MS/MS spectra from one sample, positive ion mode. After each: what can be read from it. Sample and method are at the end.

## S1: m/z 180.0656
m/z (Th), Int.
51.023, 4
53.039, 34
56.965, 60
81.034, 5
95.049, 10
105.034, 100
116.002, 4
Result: Small ions: 95.049 C6H7O+, 53.039 C4H5+. tR 25.5 min.

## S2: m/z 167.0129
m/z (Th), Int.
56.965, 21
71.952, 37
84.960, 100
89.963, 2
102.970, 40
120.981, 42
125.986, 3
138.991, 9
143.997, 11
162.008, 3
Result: Likely calcium adduct ion: CaC5H7N2O2+. Confidence 0.75. tR 25.3 min.

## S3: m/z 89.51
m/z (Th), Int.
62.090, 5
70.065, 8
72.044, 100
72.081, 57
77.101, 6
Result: Not annotated. tR 25.4 min.

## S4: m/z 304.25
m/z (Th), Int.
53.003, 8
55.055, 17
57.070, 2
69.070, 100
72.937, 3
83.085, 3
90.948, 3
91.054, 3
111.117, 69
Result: Small ions: 111.117 C8H15+, 69.070 C5H9+, 55.055 C4H7+. tR 25.6 min.

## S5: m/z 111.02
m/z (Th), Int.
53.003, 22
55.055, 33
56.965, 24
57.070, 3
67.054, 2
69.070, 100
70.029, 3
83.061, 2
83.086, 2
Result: No confident match or formula. tR 25.5 min.

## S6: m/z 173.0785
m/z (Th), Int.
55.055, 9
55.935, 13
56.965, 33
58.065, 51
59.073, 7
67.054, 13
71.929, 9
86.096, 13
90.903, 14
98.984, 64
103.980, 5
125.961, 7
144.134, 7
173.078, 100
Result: Unknown. tR 25.6 min.

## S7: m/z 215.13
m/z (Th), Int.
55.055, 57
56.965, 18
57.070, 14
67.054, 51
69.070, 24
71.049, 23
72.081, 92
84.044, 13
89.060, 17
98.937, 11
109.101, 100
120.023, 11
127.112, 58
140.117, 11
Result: Small ions: 109.101 C8H13+, 72.081 C4H10N+, 69.070 C5H9+, 67.054 C5H7+, 57.070 C4H9+, 55.055 C4H7+. tR 25.4 min.

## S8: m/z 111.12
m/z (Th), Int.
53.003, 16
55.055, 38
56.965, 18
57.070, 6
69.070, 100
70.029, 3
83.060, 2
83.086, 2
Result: Unknown. tR 25.4 min.

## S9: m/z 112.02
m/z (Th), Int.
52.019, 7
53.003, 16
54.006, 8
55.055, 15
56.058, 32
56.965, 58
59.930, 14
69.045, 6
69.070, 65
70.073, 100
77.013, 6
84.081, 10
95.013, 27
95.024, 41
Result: Small ions: 52.019 C3H2N+. tR 25.6 min.

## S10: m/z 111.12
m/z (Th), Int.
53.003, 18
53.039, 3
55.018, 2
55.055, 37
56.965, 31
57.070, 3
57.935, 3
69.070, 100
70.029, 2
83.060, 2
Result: Unknown. tR 25.6 min.

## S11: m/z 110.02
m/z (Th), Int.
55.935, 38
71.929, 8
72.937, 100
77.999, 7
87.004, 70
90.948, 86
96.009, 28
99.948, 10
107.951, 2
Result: Reads as inorganic or metal-containing ion. Confidence 0.80. tR 25.6 min.

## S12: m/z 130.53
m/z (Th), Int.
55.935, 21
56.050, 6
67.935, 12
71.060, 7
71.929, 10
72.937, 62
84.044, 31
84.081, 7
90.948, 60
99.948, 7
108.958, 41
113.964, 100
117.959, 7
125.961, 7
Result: Reads as inorganic or metal-containing ion. Confidence 0.80. tR 25.5 min.

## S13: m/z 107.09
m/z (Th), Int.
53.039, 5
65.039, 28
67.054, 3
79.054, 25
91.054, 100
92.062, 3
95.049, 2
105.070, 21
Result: Unknown. tR 25.5 min.

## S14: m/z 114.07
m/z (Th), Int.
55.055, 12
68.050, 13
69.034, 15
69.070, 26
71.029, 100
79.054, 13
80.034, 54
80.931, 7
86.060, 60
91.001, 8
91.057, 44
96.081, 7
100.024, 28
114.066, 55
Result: No confident match or formula. tR 25.5 min.

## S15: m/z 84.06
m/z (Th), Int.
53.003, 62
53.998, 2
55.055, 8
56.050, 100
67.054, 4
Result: No confident match or formula. tR 25.5 min.

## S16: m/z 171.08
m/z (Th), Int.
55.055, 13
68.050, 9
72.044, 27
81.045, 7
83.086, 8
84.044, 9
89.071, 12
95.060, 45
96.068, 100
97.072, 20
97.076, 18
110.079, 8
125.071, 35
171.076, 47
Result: Small ions: 83.086 C6H11+, 55.055 C4H7+. tR 25.5 min.

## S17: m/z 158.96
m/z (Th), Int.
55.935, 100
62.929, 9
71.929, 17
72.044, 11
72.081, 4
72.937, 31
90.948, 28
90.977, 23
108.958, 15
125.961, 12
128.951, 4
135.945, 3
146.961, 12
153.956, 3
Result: Reads as inorganic or metal-containing ion. Confidence 0.80. tR 25.6 min.

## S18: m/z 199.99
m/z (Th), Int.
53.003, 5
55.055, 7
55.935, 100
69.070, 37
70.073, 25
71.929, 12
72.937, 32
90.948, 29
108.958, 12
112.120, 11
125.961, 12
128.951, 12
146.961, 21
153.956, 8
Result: Reads as inorganic or metal-containing ion. Confidence 0.80. tR 25.6 min.

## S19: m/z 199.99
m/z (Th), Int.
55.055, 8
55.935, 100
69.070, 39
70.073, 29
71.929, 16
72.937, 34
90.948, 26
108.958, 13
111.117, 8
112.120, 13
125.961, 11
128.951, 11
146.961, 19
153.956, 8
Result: Reads as inorganic or metal-containing ion. Confidence 0.80. tR 25.4 min.

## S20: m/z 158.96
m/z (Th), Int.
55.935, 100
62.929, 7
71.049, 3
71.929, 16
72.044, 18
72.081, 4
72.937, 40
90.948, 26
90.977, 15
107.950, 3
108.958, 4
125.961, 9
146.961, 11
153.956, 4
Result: Reads as inorganic or metal-containing ion. Confidence 0.80. tR 25.4 min.

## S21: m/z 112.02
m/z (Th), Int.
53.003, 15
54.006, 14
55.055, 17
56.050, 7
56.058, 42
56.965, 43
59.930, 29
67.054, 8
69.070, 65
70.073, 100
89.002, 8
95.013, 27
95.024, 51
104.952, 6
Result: No confident match or formula. tR 25.3 min.

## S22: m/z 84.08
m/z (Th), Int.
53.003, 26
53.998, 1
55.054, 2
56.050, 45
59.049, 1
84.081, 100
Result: Small ions: 56.050 C3H6N+. tR 25.3 min.

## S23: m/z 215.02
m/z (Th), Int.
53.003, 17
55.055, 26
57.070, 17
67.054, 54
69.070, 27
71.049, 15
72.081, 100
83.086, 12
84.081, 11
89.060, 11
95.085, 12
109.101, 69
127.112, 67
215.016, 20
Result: Small ions: 89.060 C4H9O2+, 71.049 C4H7O+, 67.054 C5H7+, 55.055 C4H7+. tR 25.6 min.

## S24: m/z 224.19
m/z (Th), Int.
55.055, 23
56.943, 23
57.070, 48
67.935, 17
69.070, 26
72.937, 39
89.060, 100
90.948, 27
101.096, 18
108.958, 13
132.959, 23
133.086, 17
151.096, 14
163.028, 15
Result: Unknown. tR 25.4 min.

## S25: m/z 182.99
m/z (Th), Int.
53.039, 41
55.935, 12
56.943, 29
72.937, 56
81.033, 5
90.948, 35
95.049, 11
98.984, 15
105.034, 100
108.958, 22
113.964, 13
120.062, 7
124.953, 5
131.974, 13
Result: Reads as inorganic or metal-containing ion. Confidence 0.80. tR 25.4 min.

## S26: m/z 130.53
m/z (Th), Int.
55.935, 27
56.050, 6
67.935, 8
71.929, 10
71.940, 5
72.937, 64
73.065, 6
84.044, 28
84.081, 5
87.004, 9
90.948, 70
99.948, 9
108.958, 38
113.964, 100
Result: Reads as inorganic or metal-containing ion. Confidence 0.80. tR 25.4 min.

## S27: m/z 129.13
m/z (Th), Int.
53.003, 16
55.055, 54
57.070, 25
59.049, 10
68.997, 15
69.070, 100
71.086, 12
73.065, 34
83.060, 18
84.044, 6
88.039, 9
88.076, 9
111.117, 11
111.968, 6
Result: Unknown. tR 25.3 min.

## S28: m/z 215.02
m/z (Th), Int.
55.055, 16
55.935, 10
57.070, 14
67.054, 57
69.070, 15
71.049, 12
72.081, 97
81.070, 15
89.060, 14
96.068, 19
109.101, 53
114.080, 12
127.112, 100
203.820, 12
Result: Small ions: 89.060 C4H9O2+, 71.049 C4H7O+, 67.054 C5H7+, 55.055 C4H7+. tR 25.4 min.

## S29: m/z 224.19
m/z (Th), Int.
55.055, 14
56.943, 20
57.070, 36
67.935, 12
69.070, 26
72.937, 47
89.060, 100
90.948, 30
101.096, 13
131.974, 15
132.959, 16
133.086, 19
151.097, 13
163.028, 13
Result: No annotation. tR 25.6 min.

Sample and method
Mass spectrometer: Q Exactive
Study design: Reference metabolite standards were measured by pHILIC and HILIC LC-MS and MS/MS for metabolite identification. Standards were split into three mixtures to limit solubility, co-elution and isomer problems.
Material: metabolite standard mixture 2 (amino acids, organic acids, sugars, lactones, carnitine, choline)
Method: MS/MS fragmentation, positive mode
Run type: standard
Dataset: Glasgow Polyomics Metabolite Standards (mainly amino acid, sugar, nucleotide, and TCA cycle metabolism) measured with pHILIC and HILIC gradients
